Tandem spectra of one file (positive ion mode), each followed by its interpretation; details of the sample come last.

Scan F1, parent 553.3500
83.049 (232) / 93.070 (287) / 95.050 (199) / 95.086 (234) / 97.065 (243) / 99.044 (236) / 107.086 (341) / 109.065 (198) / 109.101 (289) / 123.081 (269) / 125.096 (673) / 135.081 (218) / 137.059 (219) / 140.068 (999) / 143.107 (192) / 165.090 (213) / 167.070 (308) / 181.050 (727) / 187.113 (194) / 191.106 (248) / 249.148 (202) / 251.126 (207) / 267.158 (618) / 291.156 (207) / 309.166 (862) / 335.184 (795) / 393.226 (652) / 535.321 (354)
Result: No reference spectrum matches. No confident formula. Small ions: 109.101 C8H13+, 107.086 C8H11+, 95.086 C7H11+, 93.070 C7H9+. Observed at 200 s.

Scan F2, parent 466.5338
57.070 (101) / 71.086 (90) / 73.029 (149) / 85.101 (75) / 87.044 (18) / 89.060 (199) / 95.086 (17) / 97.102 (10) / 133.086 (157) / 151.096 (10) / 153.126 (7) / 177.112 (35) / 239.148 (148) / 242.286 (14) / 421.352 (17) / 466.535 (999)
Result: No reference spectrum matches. No confident formula. Small ions: 95.086 C7H11+, 89.060 C4H9O2+, 87.044 C4H7O2+, 85.101 C6H13+, 73.029 C3H5O2+, 71.086 C5H11+, 57.070 C4H9+. Observed at 440 s.

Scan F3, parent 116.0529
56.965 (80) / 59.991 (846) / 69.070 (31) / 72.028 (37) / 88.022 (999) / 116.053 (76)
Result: Likely formula C5H9NS ([M+H]+, ion C5H10NS+). Confidence 0.84. Observed at 200 s.
Chance of each structure for C5H9NS [M+H]+: Butyl isothiocyanate, CCCCN=C=S: 0.23; 2-isothiocyanatobutane, CCC(C)N=C=S: 0.07; Isobutyl isothiocyanate, CC(C)CN=C=S: 0.04; other: 0.66
Fragment ions: 116.053 C5H10NS+ (precursor); 88.022 C3H6NS+ (loss of C2H4); 59.991 CH2NS+ (loss of C4H8)

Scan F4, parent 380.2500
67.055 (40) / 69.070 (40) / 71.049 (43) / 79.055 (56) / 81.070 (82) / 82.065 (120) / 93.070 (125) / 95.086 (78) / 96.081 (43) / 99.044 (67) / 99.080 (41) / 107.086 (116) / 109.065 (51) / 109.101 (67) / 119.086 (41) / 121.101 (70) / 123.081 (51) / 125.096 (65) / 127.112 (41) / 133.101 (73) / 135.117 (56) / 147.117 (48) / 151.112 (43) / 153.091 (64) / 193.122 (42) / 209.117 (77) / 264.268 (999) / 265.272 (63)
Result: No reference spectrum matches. No confident formula. Small ions: 135.117 C10H15+, 109.101 C8H13+, 107.086 C8H11+, 95.086 C7H11+, 93.070 C7H9+, 82.065 C5H8N+, 81.070 C6H9+, 79.055 C6H7+. Observed at 290 s.

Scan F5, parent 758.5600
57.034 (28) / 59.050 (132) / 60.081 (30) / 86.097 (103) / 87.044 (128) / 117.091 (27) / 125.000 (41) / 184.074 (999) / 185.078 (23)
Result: A weak lead: PC 34:3, C42H78NO8P, [M+H]+. What was isolated is the M+2 isotope of that ion. Confidence 0.57. Observed at 458 s.

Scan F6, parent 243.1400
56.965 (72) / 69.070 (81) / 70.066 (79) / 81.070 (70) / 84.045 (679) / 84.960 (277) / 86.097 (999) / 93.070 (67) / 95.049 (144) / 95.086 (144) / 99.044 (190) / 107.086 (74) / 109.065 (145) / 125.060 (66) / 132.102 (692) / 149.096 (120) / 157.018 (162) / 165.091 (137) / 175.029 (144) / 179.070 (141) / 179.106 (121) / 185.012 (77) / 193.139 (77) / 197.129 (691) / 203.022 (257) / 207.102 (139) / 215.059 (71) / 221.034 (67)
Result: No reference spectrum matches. No confident formula. Small ions: 107.086 C8H11+, 95.086 C7H11+, 93.070 C7H9+, 81.070 C6H9+, 69.070 C5H9+. Observed at 46 s.

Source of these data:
Sample origin: Homo sapiens
Acquired on: Q Exactive
Material: vagina
Clinical group: healthy
Extract: ethanol-water (9:1)
Method: C18 positive ESI, Q Exactive
Title: Amerindians UrbanizationGradient
